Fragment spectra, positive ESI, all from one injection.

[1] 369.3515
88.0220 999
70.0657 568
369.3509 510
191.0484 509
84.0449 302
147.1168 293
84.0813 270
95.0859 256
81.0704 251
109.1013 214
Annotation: Low-mass fragments fit 147.1168 C11H15+, 109.1013 C8H13+, 95.0859 C7H11+, 84.0813 C5H10N+, 84.0449 C4H6NO+, 81.0704 C6H9+, 70.0657 C4H8N+. Often a marker: 84.0813 (lysine or pipecolate immonium), 84.0449 (glutamate or glutamine fragment), 70.0657 (proline immonium); isomers are possible. RT = 55 s

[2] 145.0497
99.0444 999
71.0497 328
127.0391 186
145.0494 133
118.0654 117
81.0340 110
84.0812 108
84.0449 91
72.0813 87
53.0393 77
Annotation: Neutral losses: H2O to 127.0391, CH2O2 to 99.0444, CH2O2 + H2O to 81.0340, C2H2O3 to 71.0497. Low-mass fragments fit 127.0391 C6H7O3+, 99.0444 C5H7O2+, 84.0449 C4H6NO+, 81.0340 C5H5O+, 71.0497 C4H7O+, 53.0393 C4H5+. RT = 52 s

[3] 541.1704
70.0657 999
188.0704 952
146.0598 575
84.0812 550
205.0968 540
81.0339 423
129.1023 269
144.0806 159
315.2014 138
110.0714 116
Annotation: Low-mass fragments fit 144.0806 C10H10N+, 110.0714 C5H8N3+, 84.0812 C5H10N+, 81.0339 C5H5O+, 70.0657 C4H8N+. Often a marker: 84.0812 (lysine or pipecolate immonium), 70.0657 (proline immonium); isomers are possible. RT = 62 s

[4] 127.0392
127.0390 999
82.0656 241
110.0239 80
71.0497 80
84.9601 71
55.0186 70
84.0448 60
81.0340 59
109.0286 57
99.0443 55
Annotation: Neutral losses: H2O to 109.0286, CO to 99.0443, CH2O2 to 81.0340. Ion formula probably C6H7O3+. RT = 53 s

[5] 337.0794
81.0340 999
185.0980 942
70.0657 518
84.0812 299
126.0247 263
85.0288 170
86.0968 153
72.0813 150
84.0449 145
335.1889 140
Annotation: Low-mass fragments fit 86.0968 C5H12N+, 85.0288 C4H5O2+, 84.0812 C5H10N+, 84.0449 C4H6NO+, 81.0340 C5H5O+, 72.0813 C4H10N+, 70.0657 C4H8N+. Often a marker: 86.0968 (leucine or isoleucine immonium), 84.0812 (lysine or pipecolate immonium), 70.0657 (proline immonium); isomers are possible. RT = 49 s

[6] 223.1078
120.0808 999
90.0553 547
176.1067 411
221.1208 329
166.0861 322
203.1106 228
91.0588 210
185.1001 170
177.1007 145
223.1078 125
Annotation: [M+H]+ of C11H14N2O3; a weak lead is Glycyl-phenylalanine, NCC(=O)NC(Cc1ccccc1)C(=O)O or something close to it. RT = 60 s.
Candidates for C11H14N2O3 [M+H]+, with the chance of each: 0.58 Glycyl-phenylalanine, NCC(=O)NC(Cc1ccccc1)C(=O)O | 0.42 other

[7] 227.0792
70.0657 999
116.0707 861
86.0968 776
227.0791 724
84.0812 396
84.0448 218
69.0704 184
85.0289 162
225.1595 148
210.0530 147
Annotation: Neutral losses: NH3 to 210.0530. Ion formula probably C11H12N2NaO2+. Another ion of the same compound would help confirm this. RT = 54 s

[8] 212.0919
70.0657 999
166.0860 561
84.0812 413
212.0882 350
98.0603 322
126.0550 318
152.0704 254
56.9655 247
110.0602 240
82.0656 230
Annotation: Neutral losses: CH2O2 to 166.0860, C2H4O2 to 152.0704. The ion is C10H14NO4+. A better scan would help confirm this. RT = 58 s

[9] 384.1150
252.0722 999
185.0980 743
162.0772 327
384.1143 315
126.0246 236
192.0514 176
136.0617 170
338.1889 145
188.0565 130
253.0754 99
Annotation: [M+H]+ of C14H17N5O8, probably S-N6-succinyladenosine, O=C(O)CC(Nc1ncnc2c1ncn2C1OC(CO)C(O)C1O)C(=O)O. Class: Purine nucleosides. RT = 56 s.
Candidates for C14H17N5O8 [M+H]+, with the chance of each: 0.75 S-N6-succinyladenosine, O=C(O)CC(Nc1ncnc2c1ncn2C1OC(CO)C(O)C1O)C(=O)O | 0.25 other

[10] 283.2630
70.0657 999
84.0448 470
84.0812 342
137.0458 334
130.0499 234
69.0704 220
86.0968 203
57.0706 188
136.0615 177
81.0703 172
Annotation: Low-mass fragments fit 81.0703 C6H9+, 70.0657 C4H8N+, 69.0704 C5H9+, 57.0706 C4H9+. Often a marker: 70.0657 (proline immonium); isomers are possible. RT = 62 s

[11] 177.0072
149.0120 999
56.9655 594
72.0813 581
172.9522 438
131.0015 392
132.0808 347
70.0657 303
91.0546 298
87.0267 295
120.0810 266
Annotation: Reads as iron adduct ion (FeC2H9N4O2+). A better scan would help confirm this. RT = 59 s

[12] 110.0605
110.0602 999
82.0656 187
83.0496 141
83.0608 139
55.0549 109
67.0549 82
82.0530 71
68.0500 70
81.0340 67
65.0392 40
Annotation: Neutral losses: HCN to 83.0496, CO to 82.0656, C2H2O to 68.0500, HNCO to 67.0549. Ion formula probably C6H8NO+. RT = 56 s

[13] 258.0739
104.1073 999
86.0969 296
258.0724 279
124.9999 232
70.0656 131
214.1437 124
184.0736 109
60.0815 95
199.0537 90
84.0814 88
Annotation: Neutral losses: C2H2O3 to 184.0736. Ion formula probably C12H13NNaO4+. Another ion of the same compound would help confirm this. RT = 53 s

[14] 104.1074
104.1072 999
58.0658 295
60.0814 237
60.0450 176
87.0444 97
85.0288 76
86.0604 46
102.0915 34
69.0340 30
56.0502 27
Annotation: Neutral losses: C2H6O to 58.0658. Ion formula probably C5H14NO+. Possibly formed in the source. RT = 61 s

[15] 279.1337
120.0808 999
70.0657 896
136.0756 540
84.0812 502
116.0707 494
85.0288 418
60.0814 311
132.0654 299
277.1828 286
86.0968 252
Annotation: Ion formula probably C14H19N2O4+. RT = 58 s.
Candidates for C14H18N2O4 [M+H]+, with the chance of each: 0.16 tyrosyl-proline, NC(Cc1ccc(O)cc1)C(=O)N1CCCC1C(=O)O | 0.04 NC(Cc1ccccc1)C(=O)N1CC(O)CC1C(=O)O | 0.80 other

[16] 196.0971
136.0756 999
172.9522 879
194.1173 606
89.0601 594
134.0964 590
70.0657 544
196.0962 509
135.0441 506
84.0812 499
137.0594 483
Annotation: Neutral losses: C2H4O2 to 136.0756. Ion formula probably C10H14NO3+. A better scan would help confirm this. RT = 57 s.
Candidates for C10H13NO3 [M+H]+, with the chance of each: 0.23 Tyrosine methyl ester, COC(=O)C(N)Cc1ccc(O)cc1 | 0.77 other

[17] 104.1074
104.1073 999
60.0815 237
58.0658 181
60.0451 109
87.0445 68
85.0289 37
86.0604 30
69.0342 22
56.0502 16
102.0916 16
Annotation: Neutral losses: C2H6O to 58.0658. Ion formula probably C5H14NO+. RT = 50 s

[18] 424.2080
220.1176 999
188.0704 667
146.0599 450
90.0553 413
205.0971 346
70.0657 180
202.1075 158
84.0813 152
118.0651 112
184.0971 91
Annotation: Low-mass fragments fit 118.0651 C8H8N+, 90.0553 C3H8NO2+, 84.0813 C5H10N+, 70.0657 C4H8N+. Often a marker: 84.0813 (lysine or pipecolate immonium), 70.0657 (proline immonium); isomers are possible. Ranked ion formulas (unconfirmed): C20H30N3O7+ (96% of fragment height). RT = 56 s

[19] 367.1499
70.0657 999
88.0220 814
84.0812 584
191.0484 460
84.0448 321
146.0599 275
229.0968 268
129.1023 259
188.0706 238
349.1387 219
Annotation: Ion formula probably C17H23N2O7+. A better scan would help confirm this. RT = 53 s

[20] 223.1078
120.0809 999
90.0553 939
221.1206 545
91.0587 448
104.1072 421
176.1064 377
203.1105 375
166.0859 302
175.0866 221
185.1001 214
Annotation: Ion formula probably C11H15N2O3+. RT = 49 s.
Candidates for C11H14N2O3 [M+H]+, with the chance of each: 0.38 Glycyl-phenylalanine, NCC(=O)NC(Cc1ccccc1)C(=O)O | 0.62 other

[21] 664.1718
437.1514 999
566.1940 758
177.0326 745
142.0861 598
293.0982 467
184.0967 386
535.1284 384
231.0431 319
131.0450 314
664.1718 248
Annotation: Not annotated. RT = 58 s

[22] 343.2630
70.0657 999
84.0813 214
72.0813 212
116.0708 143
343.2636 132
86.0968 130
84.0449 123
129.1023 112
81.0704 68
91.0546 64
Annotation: Low-mass fragments fit 129.1023 C6H13N2O+, 116.0708 C5H10NO2+, 86.0968 C5H12N+, 84.0813 C5H10N+, 84.0449 C4H6NO+, 81.0704 C6H9+, 72.0813 C4H10N+, 70.0657 C4H8N+. Often a marker: 84.0813 (lysine or pipecolate immonium), 70.0657 (proline immonium); isomers are possible. RT = 53 s

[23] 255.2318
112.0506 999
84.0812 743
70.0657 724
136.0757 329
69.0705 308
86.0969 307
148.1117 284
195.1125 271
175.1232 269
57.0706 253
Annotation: Low-mass fragments fit 69.0705 C5H9+, 57.0706 C4H9+. RT = 61 s

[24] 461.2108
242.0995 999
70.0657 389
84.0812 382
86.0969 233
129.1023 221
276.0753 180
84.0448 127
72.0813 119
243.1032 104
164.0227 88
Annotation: Low-mass fragments fit 86.0969 C5H12N+, 84.0812 C5H10N+, 84.0448 C4H6NO+, 72.0813 C4H10N+, 70.0657 C4H8N+. Often a marker: 86.0969 (leucine or isoleucine immonium), 84.0812 (lysine or pipecolate immonium), 70.0657 (proline immonium); isomers are possible. RT = 49 s

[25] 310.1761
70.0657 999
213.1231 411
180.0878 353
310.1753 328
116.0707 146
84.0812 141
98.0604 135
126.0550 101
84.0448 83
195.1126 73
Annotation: [M+H]+ of C15H23N3O4; a weak lead is Pro-Pro-Pro, O=C(O)C1CCCN1C(=O)C1CCCN1C(=O)C1CCCN1 or something close to it. Class: Polypeptides. RT = 53 s.
Candidates for C15H23N3O4 [M+H]+, with the chance of each: 0.65 Pro-Pro-Pro, O=C(O)C1CCCN1C(=O)C1CCCN1C(=O)C1CCCN1 | 0.35 other

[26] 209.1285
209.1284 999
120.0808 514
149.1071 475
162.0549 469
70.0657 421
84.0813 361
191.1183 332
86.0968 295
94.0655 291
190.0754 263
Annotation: Neutral losses: H2O to 191.1183, C2H4O2 to 149.1071. Ion formula probably C11H17N2O2+. RT = 57 s

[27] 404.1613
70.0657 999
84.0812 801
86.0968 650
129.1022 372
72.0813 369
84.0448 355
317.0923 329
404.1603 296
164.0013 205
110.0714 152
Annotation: Low-mass fragments fit 110.0714 C5H8N3+, 86.0968 C5H12N+, 84.0812 C5H10N+, 84.0448 C4H6NO+, 72.0813 C4H10N+, 70.0657 C4H8N+. Often a marker: 110.0714 (histidine immonium), 86.0968 (leucine or isoleucine immonium), 84.0812 (lysine or pipecolate immonium); isomers are possible. RT = 60 s

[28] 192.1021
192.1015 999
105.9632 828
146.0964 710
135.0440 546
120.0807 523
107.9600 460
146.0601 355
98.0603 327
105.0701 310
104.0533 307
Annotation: Neutral losses: CH2O2 to 146.0964, C2H6O to 146.0601. Ion formula probably C11H14NO2+. RT = 58 s

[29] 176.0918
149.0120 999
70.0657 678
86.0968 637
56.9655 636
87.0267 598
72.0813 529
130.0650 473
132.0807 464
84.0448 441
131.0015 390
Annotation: Likely formula C7H13NO4 ([M+H]+, ion C7H14NO4+). RT = 49 s

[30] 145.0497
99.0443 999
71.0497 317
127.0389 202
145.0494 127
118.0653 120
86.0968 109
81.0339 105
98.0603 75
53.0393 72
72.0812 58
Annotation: Neutral losses: H2O to 127.0389, CH2O2 to 99.0443, CH2O2 + H2O to 81.0339, C2H2O3 to 71.0497. Low-mass fragments fit 99.0443 C5H7O2+, 81.0339 C5H5O+, 71.0497 C4H7O+, 53.0393 C4H5+. RT = 63 s

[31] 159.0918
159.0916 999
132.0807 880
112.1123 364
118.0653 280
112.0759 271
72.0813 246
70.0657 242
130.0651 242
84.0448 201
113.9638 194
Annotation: Neutral losses: HCN to 132.0807. Ion formula probably C10H11N2+. RT = 56 s

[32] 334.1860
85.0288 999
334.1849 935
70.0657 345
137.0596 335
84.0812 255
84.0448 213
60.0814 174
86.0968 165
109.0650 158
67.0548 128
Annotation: Likely the lipid CAR 8:1;O3 (C15H27NO7, [M+H]+). RT = 48 s

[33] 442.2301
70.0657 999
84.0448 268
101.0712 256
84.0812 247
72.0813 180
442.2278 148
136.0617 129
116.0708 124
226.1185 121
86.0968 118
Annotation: Likely formula C19H31N5O7 ([M+H]+, ion C19H32N5O7+). RT = 59 s

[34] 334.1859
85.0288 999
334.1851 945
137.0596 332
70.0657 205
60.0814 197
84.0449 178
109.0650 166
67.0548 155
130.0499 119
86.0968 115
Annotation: Likely the lipid CAR 8:1;O3 (C15H27NO7, [M+H]+). RT = 58 s

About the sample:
Organism or sample type: Mus musculus
Instrument: Q Exactive Plus
Strain: C3H/HeJ
Material: liver
Treatment: infected, vehicle (water)
Method: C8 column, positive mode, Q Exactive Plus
Health: acute Chagas disease
Time: 17 days after infection
Title: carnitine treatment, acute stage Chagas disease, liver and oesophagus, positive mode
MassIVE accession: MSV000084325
